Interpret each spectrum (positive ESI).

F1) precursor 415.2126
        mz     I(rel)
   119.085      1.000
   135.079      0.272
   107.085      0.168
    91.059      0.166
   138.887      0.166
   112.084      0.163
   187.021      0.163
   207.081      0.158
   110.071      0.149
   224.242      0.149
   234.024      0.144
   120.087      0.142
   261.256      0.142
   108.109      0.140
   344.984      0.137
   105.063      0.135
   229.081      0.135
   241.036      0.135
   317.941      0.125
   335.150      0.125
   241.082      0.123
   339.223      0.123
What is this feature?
[M+H]+ of C24H30O6; a weak lead is Dimethyldibenzylidene sorbitol, Cc1ccc(C2OC3COC(c4ccc(C)c(C)c4)OC3C(C(O)CO)O2)cc1C or something close to it. Much of the strong signal is not assigned to this ion. Observed at 5.5 min.

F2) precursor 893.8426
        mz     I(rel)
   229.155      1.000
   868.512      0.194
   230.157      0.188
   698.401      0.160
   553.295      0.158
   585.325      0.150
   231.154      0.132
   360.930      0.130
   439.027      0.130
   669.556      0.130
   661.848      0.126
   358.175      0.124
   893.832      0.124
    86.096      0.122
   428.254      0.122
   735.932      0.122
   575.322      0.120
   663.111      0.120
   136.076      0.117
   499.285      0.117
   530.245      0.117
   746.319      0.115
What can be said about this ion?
Low-mass fragments fit 136.076 C8H10NO+, 86.096 C5H12N+. Observed at 6.1 min.

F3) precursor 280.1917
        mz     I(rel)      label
   224.129      1.000 C12H18NO3+
   149.026      0.432
   195.089      0.354 C10H13NO3+•
   280.192      0.257 precursor
   150.092      0.239 C9H12NO+
   150.028      0.195
   152.109      0.158
   194.085      0.142
   225.131      0.130
    95.090      0.107
   176.966      0.095
   110.099      0.093
   205.154      0.092
    93.032      0.091   C6H5O+
   145.100      0.088  C11H13+
    91.055      0.085    C7H7+
   278.261      0.085
   121.032      0.084
   178.817      0.084
   165.072      0.082
   142.077      0.081
   223.101      0.079
What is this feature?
C16H26NO3+; most likely C16H25NO3 as [M+H]+. No structure assigned. Observed at 6.8 min.

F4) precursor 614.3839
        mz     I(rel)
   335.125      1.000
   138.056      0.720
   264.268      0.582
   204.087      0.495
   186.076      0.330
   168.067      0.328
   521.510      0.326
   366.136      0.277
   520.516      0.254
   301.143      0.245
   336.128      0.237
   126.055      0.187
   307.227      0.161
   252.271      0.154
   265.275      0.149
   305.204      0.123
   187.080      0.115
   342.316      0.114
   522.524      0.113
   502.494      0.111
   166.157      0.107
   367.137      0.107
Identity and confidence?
Low-mass fragments fit 138.056 C7H8NO2+, 126.055 C6H8NO2+. Observed at 7.4 min.

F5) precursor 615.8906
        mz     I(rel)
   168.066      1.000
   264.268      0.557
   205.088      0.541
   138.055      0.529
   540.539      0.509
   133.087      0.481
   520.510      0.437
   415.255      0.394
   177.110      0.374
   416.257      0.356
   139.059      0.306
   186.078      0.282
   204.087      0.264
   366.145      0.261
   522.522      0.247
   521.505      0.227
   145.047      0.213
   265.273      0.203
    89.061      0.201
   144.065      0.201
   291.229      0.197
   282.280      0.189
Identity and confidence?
Low-mass fragments fit 168.066 C8H10NO3+, 144.065 C6H10NO3+. Observed at 7.9 min.

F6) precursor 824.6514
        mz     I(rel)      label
   184.074      1.000
   185.076      0.133
   824.654      0.104 precursor
    86.099      0.089
    81.934      0.059
   264.265      0.059
   821.615      0.052
   185.995      0.050 C6H5NO4P+
    88.075      0.049 C4H10NO+
   292.102      0.048
   204.085      0.047
   725.557      0.047
   139.061      0.046
   462.280      0.046
   478.268      0.046
   351.170      0.045 C19H28O4P+
   822.629      0.045
   105.084      0.045
   449.324      0.045
   480.379      0.044 C25H55NO5P+
   711.650      0.044
   252.274      0.043
Which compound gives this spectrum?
C48H91NO7P+; most likely C48H90NO7P as [M+H]+. No structure assigned. Likely class: Glycerophospholipids. Observed at 8.0 min.

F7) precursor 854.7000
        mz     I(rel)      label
   184.075      1.000
   854.691      0.191 precursor
   185.076      0.114
   186.075      0.073 C8H12NO4+
   599.508      0.057
   366.143      0.054
   696.724      0.053 C45H94NO3+
   425.153      0.051
   331.137      0.050
   669.516      0.047
   321.250      0.044
   413.382      0.044
   392.314      0.042 C24H42NO3+
   123.114      0.041
   204.080      0.040 C15H10N+
    72.051      0.040
   283.020      0.039
   351.249      0.039
   852.678      0.039
   138.055      0.038
   503.262      0.038
   135.091      0.037
Identity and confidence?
C50H97NO7P+; most likely C50H96NO7P as [M+H]+. No structure assigned. Likely class: Glycerophospholipids. Observed at 8.3 min.

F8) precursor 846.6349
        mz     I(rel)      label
   184.074      1.000
   846.634      0.173 precursor
   660.587      0.102
   789.571      0.088
   463.290      0.074
   659.578      0.074
   666.484      0.073 C38H69NO6P+
   185.077      0.072
   785.540      0.072
   492.373      0.068
   784.527      0.068
   127.150      0.067
   104.112      0.066
   125.005      0.064
   131.073      0.064
   843.511      0.064
   570.241      0.063
   788.562      0.063 C46H79NO7P+
    89.061      0.059
   274.286      0.058
   246.155      0.057
   522.351      0.055
Annotation?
Best ion formula, uncertain: C50H89NO7P+. Observed at 9.0 min.

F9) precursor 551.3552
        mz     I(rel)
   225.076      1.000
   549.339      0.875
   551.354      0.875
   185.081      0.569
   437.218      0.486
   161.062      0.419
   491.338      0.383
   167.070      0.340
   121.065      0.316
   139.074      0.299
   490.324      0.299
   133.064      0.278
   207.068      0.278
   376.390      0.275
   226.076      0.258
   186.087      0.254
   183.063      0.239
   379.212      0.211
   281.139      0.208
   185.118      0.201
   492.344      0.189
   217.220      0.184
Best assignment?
Unknown. Observed at 9.6 min.

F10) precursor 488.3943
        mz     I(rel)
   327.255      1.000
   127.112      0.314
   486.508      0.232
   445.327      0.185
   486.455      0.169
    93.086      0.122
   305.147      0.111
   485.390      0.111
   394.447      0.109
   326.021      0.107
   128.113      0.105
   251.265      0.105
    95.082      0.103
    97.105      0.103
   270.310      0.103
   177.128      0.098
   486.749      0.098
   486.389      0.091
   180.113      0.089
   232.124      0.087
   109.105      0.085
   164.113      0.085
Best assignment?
The ion is C27H54NO6+. Much of the strong signal is not assigned to this ion. Observed at 10.6 min.

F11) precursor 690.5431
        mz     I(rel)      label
   184.075      1.000
   185.079      0.199
   132.099      0.178
   477.443      0.176
   688.572      0.153
   255.146      0.130 C13H21NO4+•
   292.053      0.124
    51.021      0.120
   182.192      0.113
   323.298      0.113
   113.133      0.109   C8H17+
   177.186      0.109
   222.071      0.109
   499.319      0.107
   168.058      0.099
   688.358      0.098
   640.599      0.096
   189.159      0.090
   186.079      0.086
   298.124      0.084
   274.099      0.082
   425.304      0.080 C21H46O6P+
What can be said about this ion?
Best ion formula, uncertain: C38H77NO7P+. Likely class: Glycerophospholipids. Observed at 11.1 min.

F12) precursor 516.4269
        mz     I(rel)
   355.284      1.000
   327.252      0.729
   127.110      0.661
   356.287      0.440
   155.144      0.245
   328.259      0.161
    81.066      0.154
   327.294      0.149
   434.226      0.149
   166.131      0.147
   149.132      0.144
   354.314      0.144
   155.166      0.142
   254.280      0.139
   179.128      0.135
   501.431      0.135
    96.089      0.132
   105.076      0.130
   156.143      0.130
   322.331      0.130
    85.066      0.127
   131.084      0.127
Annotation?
Best ion formula, uncertain: C29H58NO6+. Observed at 11.3 min.

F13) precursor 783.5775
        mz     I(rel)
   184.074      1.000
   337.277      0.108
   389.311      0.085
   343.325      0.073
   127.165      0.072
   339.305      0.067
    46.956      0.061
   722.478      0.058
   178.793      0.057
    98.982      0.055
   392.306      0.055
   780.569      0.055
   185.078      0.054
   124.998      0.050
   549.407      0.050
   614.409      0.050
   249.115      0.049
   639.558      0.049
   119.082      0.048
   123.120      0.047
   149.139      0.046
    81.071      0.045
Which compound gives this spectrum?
Tentatively the lipid PC 36:4 (C44H80NO8P, [M+H]+). What was isolated is the M+1 isotope of that ion. Observed at 11.5 min.

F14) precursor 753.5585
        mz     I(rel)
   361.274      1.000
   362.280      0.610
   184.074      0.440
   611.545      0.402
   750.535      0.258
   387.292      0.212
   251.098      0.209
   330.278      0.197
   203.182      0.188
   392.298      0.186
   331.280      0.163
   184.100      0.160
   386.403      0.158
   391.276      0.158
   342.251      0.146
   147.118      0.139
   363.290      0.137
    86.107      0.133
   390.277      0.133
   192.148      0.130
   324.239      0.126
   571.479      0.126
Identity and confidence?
No annotation. Observed at 11.6 min.

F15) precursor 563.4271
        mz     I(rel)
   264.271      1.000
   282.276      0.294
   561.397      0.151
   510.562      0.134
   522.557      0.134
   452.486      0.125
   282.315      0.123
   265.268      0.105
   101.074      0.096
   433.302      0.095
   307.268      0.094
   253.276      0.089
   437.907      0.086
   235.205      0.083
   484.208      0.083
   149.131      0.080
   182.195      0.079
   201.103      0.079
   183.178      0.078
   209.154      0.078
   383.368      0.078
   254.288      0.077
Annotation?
Best ion formula, uncertain: C29H59N2O8+. Observed at 11.9 min.

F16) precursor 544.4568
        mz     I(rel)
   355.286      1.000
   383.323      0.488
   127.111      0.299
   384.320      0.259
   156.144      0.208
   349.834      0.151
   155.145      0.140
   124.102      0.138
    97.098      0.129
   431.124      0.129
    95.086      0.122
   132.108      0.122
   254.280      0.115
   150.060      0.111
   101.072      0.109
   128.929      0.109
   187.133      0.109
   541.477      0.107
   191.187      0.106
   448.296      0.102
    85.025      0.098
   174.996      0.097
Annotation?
C31H62NO6+; most likely C31H58O6 as [M+NH4]+. No structure assigned. Observed at 12.3 min.

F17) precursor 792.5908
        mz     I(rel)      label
   184.074      1.000
   587.532      0.328
   733.516      0.304 C43H74O7P+
   792.586      0.270 precursor
   734.521      0.245 C43H75O7P+•
   186.079      0.218
    49.952      0.209
   293.281      0.203
   151.153      0.199
   588.536      0.196 C38H70NO3+
    86.103      0.187
   789.485      0.187
   132.092      0.184 C10H12+•
   605.530      0.178
   202.122      0.175 C13H16NO+
   125.000      0.172 C2H6O4P+
   113.133      0.169   C8H17+
   736.528      0.160 C42H75NO7P+
   610.566      0.156
   737.451      0.156
   227.199      0.153 C14H27O2+
   260.249      0.153
Annotation?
Tentatively the lipid PC O-38:6 (C46H82NO7P, [M+H]+). Observed at 12.6 min.

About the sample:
Species named by the depositors: Pseudomonas aeruginosa group
Instrument: maXis
Health: cystic fibrosis
Material: sputum (uncultured)
Data set: WinCF pH Experiments
